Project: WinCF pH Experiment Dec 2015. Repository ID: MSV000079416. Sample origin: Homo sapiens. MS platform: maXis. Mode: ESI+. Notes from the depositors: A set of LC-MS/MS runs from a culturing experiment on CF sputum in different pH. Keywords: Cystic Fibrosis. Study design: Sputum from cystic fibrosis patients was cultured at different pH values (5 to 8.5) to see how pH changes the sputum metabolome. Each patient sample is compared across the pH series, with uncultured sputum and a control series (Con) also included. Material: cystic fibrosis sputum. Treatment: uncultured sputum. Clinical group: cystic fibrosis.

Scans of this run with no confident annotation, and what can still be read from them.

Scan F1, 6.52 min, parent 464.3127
• 123.1171: 15 C9H15+
• 125.0013: 12
• 292.2976: 100 C20H38N+ (loss of C3H9O6P)
• 293.3053: 20
• 294.3036: 14
• 295.3336: 12 C21H43+ (loss of C2H4NO6P)
• 310.3154: 27
• 311.3170: 17
• 325.2673: 13
• 390.2851: 18
Result: Ion formula probably C23H47NO6P+. Likely class: Glycerophospholipids.

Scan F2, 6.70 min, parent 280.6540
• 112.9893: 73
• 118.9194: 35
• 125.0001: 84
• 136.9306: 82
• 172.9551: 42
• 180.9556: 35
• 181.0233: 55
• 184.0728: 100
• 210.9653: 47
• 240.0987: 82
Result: Likely inorganic or metal-containing ion. This scan alone may not settle the call.

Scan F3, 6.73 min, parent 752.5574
• 95.0909: 15
• 184.0715: 28
• 203.1767: 13
• 306.2846: 12
• 307.2953: 10
• 339.2804: 11
• 361.2727: 100 C23H37O3+
• 362.2750: 21
• 363.2807: 18
• 611.5408: 12 C41H71O3+ (loss of C2H8NO4P)
Result: Ion formula probably C43H79NO7P+.

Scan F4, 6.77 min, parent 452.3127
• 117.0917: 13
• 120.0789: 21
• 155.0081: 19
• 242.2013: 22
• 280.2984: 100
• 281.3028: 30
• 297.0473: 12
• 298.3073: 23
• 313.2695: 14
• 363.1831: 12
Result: Small ions: 117.0917 C6H13O2+. No confident formula. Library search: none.

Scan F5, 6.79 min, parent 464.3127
• 98.9843: 14 H4O4P+
• 136.0166: 6
• 155.0081: 14
• 173.0180: 9
• 216.9764: 7
• 292.2984: 100 C20H38N+ (loss of C3H9O6P)
• 293.3026: 16
• 310.3103: 15 C20H40NO+ (loss of C3H7O5P)
• 390.2724: 7 C20H41NO4P+ (loss of C3H6O2)
• 464.3092: 18 C23H47NO6P+ precursor
Result: Probably LPE O-18:2, C23H46NO6P, as [M+H]+.

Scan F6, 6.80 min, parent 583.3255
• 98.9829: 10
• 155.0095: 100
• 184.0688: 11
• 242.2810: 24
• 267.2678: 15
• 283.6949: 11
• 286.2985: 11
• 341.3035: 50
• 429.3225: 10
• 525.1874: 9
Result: No confident formula. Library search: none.

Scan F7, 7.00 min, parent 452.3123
• 95.0889: 10
• 155.0101: 15 C3H8O5P+
• 280.2992: 100 C19H38N+ (loss of C3H9O6P)
• 281.3020: 22
• 293.2772: 10
• 298.3085: 62 C19H40NO+ (loss of C3H7O5P)
• 299.3108: 11
• 353.1650: 9
• 378.2762: 14 C19H41NO4P+ (loss of C3H6O2)
• 450.3628: 9
Result: Ion formula probably C22H47NO6P+.

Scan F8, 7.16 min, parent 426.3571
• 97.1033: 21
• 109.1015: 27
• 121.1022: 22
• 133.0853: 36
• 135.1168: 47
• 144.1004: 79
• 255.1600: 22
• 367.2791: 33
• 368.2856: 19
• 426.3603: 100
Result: Small ions: 135.1168 C10H15+, 109.1015 C8H13+. Candidate ion formulas, none certain: C25H48NO4+ (41% of fragment height). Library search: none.

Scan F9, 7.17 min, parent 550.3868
• 104.1071: 13 C5H14NO+
• 146.9810: 3
• 184.0719: 100
• 185.0751: 10
• 186.0732: 4
• 259.1069: 3
• 270.3168: 5
• 367.3174: 3
• 488.2706: 3
• 550.3948: 5
Result: Lipid LPC 20:1 (C28H56NO7P, [M+H]+); chains and positions are not fixed. This scan alone may not settle the call.

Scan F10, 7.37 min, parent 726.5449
• 184.0715: 92
• 337.2737: 100 C21H37O3+
• 338.2781: 19
• 339.2855: 57
• 349.1762: 17
• 361.2738: 30 C23H37O3+
• 390.2763: 24
• 484.2875: 14
• 585.5197: 97 C39H69O3+ (loss of C2H8NO4P)
• 586.5272: 34 C35H73NO3P+ (loss of C6H4O4)
Result: Ion formula probably C41H77NO7P+. This scan alone may not settle the call.

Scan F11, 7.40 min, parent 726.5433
• 184.0717: 100
• 337.2716: 72 C21H37O3+
• 338.2776: 16
• 339.2880: 21 C21H39O3+
• 349.1718: 19
• 361.2698: 39 C23H37O3+
• 390.2758: 24
• 401.2639: 12 C18H42O7P+
• 585.5234: 47 C39H69O3+ (loss of C2H8NO4P)
• 586.5286: 21
Result: Ion formula probably C41H77NO7P+. This scan alone may not settle the call.

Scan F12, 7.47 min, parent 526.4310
• 104.1110: 8
• 133.0848: 100
• 134.0892: 8
• 177.1113: 29
• 184.0728: 12
• 185.0754: 9
• 195.1403: 5
• 290.1432: 7
• 327.2004: 14 C14H31O8+ (loss of C13H29N)
• 328.2046: 6
Result: Ion C27H60NO8+, likely [M+NH4]+ of C27H56O8; structure open. Likely class: Organooxygen compounds. This scan alone may not settle the call.
Possible structures for C27H56O8 [M+NH4]+ (probability): CCCCCCCCCCCCCOCCOCCOCCOCCOCCOCCOCCO (0.15); CCCCCCCCCCCC(C)OCCOCCOCCOCCOCCOCCOCCO (in silico) (0.08); not listed (0.77)

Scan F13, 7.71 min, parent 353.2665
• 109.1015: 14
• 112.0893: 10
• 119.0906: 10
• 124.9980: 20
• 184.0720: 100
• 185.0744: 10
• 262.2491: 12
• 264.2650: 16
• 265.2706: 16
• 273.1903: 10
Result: Small ions: 109.1015 C8H13+. No confident formula. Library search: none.

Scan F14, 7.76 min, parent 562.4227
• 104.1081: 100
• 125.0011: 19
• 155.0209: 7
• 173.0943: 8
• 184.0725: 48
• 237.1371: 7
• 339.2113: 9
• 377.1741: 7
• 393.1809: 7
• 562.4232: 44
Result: Ion formula probably C30H61NO6P+. This scan alone may not settle the call.

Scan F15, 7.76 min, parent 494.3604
• 133.0838: 9
• 155.0105: 15 C3H8O5P+
• 184.0773: 12
• 322.3453: 100 C22H44N+ (loss of C3H9O6P)
• 323.3475: 27
• 340.3549: 25 C22H46NO+ (loss of C3H7O5P)
• 341.3546: 13
• 421.3222: 11
• 477.3610: 10
• 494.3599: 11 C25H53NO6P+ precursor
Result: Probably LPE O-20:1, C25H52NO6P, as [M+H]+.

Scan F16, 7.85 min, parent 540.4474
• 133.0855: 100
• 177.1121: 34
• 239.1472: 12 C10H23O6+
• 258.2779: 12 C16H36NO+
• 283.1686: 13
• 292.2329: 10
• 327.1999: 22 C14H31O8+
• 397.3644: 12 C25H49O3+ (loss of C3H13NO5)
• 499.3194: 11
• 537.6155: 12
Result: Ion formula probably C28H62NO8+. This scan alone may not settle the call.
Possible structures for C28H58O8 [M+NH4]+ (probability): CCCCCCCCCCCCCCOCCOCCOCCOCCOCCOCCOCCO (0.24); CCCCCCCCCCCCOCCOCCOCCOCCOCCOCCOCCOCC (0.04); CCCCCCCCCCOCCOCCOCCOCCOCCOCCOCCOCCCC (0.03); CCCCCCCCOCCOCCOCCOCCOCCOCCOCCOCCCCCC (0.03); not listed (0.66)

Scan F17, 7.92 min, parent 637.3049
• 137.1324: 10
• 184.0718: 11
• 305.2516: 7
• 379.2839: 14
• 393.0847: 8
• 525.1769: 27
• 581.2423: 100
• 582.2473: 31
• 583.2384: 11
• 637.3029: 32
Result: Losses from the precursor: C4H8 to 581.2423. Small ions: 137.1324 C10H17+. No confident formula. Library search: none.

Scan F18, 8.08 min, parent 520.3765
• 98.9851: 8
• 142.0244: 9
• 155.0091: 14 C3H8O5P+
• 184.0713: 9
• 348.3613: 100 C24H46N+ (loss of C3H9O6P)
• 349.3649: 23
• 350.3711: 9
• 366.3716: 36 C24H48NO+ (loss of C3H7O5P)
• 446.3373: 11 C24H49NO4P+ (loss of C3H6O2)
• 502.3676: 9
Result: Probably LPE O-22:2, C27H54NO6P, as [M+H]+.

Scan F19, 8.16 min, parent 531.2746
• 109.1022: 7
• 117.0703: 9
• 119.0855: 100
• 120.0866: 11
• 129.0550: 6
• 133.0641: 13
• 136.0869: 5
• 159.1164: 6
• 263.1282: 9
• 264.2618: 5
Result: Small ions: 159.1164 C12H15+, 129.0550 C6H9O3+, 119.0855 C9H11+, 117.0703 C9H9+. No confident formula. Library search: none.

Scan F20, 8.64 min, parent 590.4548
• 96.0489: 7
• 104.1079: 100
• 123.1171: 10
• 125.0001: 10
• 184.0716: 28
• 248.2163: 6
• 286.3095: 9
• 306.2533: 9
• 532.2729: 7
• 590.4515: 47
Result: Small ions: 123.1171 C9H15+. No confident formula. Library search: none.

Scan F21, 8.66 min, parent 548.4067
• 123.1179: 9
• 193.0826: 9
• 376.3925: 100 C26H50N+ (loss of C3H9O6P)
• 377.3987: 38
• 394.4047: 35 C26H52NO+ (loss of C3H7O5P)
• 395.4094: 12
• 474.3734: 15
• 530.4094: 12
• 531.3967: 8
• 548.4089: 10 C29H59NO6P+ precursor
Result: A weak lead: LPE O-24:2, C29H58NO6P, [M+H]+. This scan alone may not settle the call.

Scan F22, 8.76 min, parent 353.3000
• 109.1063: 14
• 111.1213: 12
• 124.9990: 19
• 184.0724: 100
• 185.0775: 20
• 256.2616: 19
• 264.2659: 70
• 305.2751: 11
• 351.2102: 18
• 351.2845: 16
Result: No confident formula. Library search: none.

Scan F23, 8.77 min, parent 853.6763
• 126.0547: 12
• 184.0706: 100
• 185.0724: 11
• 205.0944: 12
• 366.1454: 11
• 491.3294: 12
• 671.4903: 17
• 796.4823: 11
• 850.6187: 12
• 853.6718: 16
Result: Ion formula probably C49H94N2O7P+.

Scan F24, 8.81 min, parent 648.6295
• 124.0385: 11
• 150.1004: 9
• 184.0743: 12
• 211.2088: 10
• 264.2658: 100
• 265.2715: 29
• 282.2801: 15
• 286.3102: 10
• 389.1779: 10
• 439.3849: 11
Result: Candidate ion formulas, none certain: C42H82NO3+ (42% of fragment height). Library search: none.

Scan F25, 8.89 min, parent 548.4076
• 155.0099: 11 C3H8O5P+
• 376.3926: 100 C26H50N+ (loss of C3H9O6P)
• 377.3943: 34
• 394.4031: 33 C26H52NO+ (loss of C3H7O5P)
• 395.4090: 13
• 474.3714: 15 C26H53NO4P+ (loss of C3H6O2)
• 475.3701: 7
• 530.3959: 22 C29H57NO5P+ (loss of H2O)
• 531.3929: 5
• 548.4084: 13 C29H59NO6P+ precursor
Result: Probably LPE O-24:2, C29H58NO6P, as [M+H]+.

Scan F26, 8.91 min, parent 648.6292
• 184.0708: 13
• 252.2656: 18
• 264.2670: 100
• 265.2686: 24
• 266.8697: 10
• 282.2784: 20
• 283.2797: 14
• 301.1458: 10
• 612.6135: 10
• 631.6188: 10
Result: Candidate ion formulas, none certain: C42H82NO3+ (44% of fragment height). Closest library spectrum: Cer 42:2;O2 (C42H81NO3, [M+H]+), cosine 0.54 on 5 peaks; too weak to name it.

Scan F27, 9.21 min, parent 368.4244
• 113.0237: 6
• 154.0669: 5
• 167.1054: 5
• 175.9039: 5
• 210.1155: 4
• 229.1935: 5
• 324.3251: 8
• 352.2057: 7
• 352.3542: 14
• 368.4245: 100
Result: Ion formula probably C25H54N+. This scan alone may not settle the call.

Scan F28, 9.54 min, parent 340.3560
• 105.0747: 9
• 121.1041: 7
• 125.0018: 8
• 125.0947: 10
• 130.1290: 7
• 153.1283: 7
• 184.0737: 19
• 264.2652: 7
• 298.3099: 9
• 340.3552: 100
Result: Losses from the precursor: C3H6 to 298.3099. Candidate ion formulas, none certain: C22H46NO+ (25% of fragment height). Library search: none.

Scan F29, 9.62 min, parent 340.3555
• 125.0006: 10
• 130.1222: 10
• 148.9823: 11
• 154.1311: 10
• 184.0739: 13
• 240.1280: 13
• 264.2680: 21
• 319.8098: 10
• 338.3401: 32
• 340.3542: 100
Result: No confident formula. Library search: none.

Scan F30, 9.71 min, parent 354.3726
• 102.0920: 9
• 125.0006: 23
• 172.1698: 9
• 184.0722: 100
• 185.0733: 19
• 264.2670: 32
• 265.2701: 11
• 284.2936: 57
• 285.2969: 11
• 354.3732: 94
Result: Small ions: 172.1698 C10H22NO+, 102.0920 C5H12NO+. No confident formula. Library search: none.
